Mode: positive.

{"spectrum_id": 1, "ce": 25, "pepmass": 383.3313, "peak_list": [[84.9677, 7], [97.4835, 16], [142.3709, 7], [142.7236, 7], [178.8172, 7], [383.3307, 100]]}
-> Best ion formula, uncertain: C27H43O+. A better scan would help confirm this. tR 21.3 min.

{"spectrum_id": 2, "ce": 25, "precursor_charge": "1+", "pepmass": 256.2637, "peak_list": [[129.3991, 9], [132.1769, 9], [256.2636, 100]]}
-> Best ion formula, uncertain: C16H34NO+. Another ion of the same compound would help confirm this. tR 21.3 min.

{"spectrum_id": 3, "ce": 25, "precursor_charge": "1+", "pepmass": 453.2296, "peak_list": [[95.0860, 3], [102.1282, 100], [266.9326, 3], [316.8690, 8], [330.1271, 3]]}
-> Small ions: 102.1282 C6H16N+. tR 21.3 min.

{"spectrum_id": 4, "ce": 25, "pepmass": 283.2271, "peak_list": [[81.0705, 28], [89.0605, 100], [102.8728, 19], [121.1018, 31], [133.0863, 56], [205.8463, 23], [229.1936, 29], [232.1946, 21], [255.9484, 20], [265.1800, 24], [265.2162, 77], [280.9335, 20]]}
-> Best ion formula, uncertain: C17H31O3+. The spectrum may be mixed. tR 21.3 min.

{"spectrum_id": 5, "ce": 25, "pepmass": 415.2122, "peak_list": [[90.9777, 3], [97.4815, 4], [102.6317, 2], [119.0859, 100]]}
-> Best ion formula, uncertain: C24H31O6+. (p = 0.73). tR 21.3 min.
Ranked candidates: Schizandrin, COc1cc2c(c(OC)c1OC)-c1c(cc(OC)c(OC)c1OC)CC(C)(O)C(C)C2 as [M+H-H2O]+: 0.14; Dimethyldibenzylidene sorbitol, Cc1ccc(C2OC3COC(c4ccc(C)c(C)c4)OC3C(C(O)CO)O2)cc1C as [M+H]+: 0.06; CCc1ccc(C2OC3COC(c4ccc(CC)cc4)OC3C(C(O)CO)O2)cc1 as [M+H]+: 0.04; other: 0.76
Peak assignments: m/z 119.0859 C9H11+

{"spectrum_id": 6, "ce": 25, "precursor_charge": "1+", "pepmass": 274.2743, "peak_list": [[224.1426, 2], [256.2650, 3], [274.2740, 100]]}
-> Best ion formula, uncertain: C16H36NO2+. A better scan would help confirm this. (p = 0.79). tR 21.3 min.
Peak assignments: m/z 256.2650 C16H34NO+ (loss of H2O); m/z 274.2740 precursor

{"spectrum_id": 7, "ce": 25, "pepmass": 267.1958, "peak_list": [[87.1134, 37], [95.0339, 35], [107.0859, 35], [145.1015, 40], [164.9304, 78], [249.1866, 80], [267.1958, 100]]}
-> Best ion formula, uncertain: C16H27O3+. (p = 0.65). tR 21.3 min.
Ranked candidates for C16H26O3 [M+H]+: CC1C2CCC3C(O)CC(C32)C12OCC(C)(C)CO2: 0.17; CC1(C)COC2(CC3CCC4C3C2CC4(C)O)OC1: 0.04; Ilicic acid, methyl ester, C=C(C(=O)OC)C1CCC2(C)CCCC(C)(O)C2C1: 0.03; other: 0.76
Peak assignments: m/z 107.0859 C8H11+; m/z 145.1015 C11H13+; m/z 249.1866 C16H25O2+ (loss of H2O); m/z 267.1958 precursor

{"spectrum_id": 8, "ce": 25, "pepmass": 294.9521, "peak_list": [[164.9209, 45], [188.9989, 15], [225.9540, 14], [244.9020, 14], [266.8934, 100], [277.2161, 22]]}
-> Likely inorganic or metal-containing ion. (p = 0.80) The spectrum may be mixed. tR 21.3 min.

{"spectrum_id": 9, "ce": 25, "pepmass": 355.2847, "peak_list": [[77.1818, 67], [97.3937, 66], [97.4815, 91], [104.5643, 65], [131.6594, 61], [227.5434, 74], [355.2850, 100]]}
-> Best ion formula, uncertain: C21H39O4+. A better scan would help confirm this. Some main peaks are unassigned, so the spectrum may be mixed. tR 21.3 min.

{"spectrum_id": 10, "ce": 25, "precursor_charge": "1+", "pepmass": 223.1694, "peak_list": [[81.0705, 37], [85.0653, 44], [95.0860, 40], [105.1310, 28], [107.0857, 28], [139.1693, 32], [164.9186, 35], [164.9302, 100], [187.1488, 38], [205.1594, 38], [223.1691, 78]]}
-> Best ion formula, uncertain: C14H23O2+. (p = 0.86) The spectrum may be mixed. tR 21.3 min.
Ranked candidates for C14H22O2 [M+H]+: R-cucujolide V, CC1CCCC=CCC=CCCCC(=O)O1: 0.39; 2-ethyl-6-methyl-12-oxatricyclo[6.3.1.01,6]dodecan-11-one, CCC1CCCC2(C)CC3CCC(=O)C12O3: 0.06; 2-ethenyl-2,7,8-trimethyl-1-oxaspiro[4.5]decan-6-one, C=CC1(C)CCC2(CCC(C)C(C)C2=O)O1: 0.05; other: 0.50
Peak assignments: m/z 81.0705 C6H9+; m/z 85.0653 C5H9O+; m/z 95.0860 C7H11+; m/z 107.0857 C8H11+; m/z 187.1488 C14H19+ (loss of 2 H2O); m/z 205.1594 C14H21O+ (loss of H2O); m/z 223.1691 precursor

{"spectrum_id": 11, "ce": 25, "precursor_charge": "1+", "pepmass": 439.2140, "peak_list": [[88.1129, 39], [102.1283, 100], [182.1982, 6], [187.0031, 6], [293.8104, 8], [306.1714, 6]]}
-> Small ions: 102.1283 C6H16N+, 88.1129 C5H14N+. tR 21.3 min.

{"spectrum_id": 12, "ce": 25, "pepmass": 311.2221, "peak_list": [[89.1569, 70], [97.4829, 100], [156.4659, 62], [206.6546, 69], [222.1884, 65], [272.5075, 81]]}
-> Best ion formula, uncertain: C18H31O4+. A better scan would help confirm this. Some main peaks are unassigned, so the spectrum may be mixed. tR 21.4 min.

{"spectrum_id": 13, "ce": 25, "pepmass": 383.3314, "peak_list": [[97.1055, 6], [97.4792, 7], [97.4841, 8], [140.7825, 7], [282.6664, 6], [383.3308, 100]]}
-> Best ion formula, uncertain: C27H43O+. A better scan would help confirm this. tR 21.4 min.

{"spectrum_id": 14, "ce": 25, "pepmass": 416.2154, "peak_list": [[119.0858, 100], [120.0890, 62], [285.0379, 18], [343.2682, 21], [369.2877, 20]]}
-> Best ion formula, uncertain: C24H31O6+. The selected precursor is its M+1 isotope peak. tR 21.4 min.

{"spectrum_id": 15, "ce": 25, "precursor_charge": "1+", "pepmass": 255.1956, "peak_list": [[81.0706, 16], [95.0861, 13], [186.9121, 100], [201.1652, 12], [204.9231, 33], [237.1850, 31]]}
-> Best ion formula, uncertain: C15H27O3+. Another ion of the same compound would help confirm this. Some main peaks are unassigned, so the spectrum may be mixed. The spectrum may be mixed. tR 21.4 min.

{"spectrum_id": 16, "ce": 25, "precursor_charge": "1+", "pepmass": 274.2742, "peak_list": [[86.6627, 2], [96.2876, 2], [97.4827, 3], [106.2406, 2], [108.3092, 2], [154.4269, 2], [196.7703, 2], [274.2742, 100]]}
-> Best ion formula, uncertain: C16H36NO2+. A better scan would help confirm this. tR 21.4 min.

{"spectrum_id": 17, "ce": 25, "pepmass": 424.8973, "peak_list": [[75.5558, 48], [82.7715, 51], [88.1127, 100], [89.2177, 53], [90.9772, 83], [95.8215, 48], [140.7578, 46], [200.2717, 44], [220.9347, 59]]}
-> Likely inorganic or metal-containing ion. A better scan would help confirm this. (p = 0.78) The spectrum may be mixed. tR 21.4 min.

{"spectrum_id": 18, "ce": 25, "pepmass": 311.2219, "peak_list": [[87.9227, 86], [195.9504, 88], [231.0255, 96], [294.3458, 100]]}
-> Best ion formula, uncertain: C18H31O4+. Some main peaks are unassigned, so the spectrum may be mixed. tR 21.5 min.

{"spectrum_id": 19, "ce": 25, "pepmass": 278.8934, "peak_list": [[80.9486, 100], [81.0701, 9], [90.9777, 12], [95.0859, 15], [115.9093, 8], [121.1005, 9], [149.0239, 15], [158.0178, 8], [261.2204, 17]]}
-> Unassigned. The spectrum may be mixed. tR 21.5 min.

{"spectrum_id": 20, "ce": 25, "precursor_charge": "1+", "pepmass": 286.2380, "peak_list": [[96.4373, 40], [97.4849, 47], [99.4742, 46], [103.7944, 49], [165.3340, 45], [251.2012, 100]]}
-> Composition C16H32NO3+; not identified further. A better scan would help confirm this. Some main peaks are unassigned, so the spectrum may be mixed. tR 21.5 min.

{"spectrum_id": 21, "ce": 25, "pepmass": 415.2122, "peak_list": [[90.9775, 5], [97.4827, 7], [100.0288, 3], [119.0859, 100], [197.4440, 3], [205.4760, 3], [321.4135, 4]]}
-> Best ion formula, uncertain: C24H31O6+. A better scan would help confirm this. (p = 0.84). tR 21.5 min.
Ranked candidates: Schizandrin, COc1cc2c(c(OC)c1OC)-c1c(cc(OC)c(OC)c1OC)CC(C)(O)C(C)C2 as [M+H-H2O]+: 0.22; CCc1ccc(C2OC3COC(c4ccc(CC)cc4)OC3C(C(O)CO)O2)cc1 as [M+H]+: 0.03; Dimethyldibenzylidene sorbitol, Cc1ccc(C2OC3COC(c4ccc(C)c(C)c4)OC3C(C(O)CO)O2)cc1C as [M+H]+: 0.03; other: 0.72
Peak assignments: m/z 119.0859 C9H11+

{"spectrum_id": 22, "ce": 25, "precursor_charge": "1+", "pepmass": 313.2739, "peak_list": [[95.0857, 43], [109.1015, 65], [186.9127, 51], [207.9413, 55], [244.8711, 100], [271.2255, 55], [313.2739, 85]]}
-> Best ion formula, uncertain: C19H37O3+. A better scan would help confirm this. The spectrum may be mixed. tR 21.5 min.

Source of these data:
Source: Homo sapiens
Acquired on: Thermo Q Exactive Orbitrap
Sample: extract: methanol-chloroform lipid extraction; material: renal cancer cells; genotype: STBD1 knockdown (shSTBD1); method: positive ion mode; strain: RCC4; medium: DMEM with 10% fetal bovine serum
Project: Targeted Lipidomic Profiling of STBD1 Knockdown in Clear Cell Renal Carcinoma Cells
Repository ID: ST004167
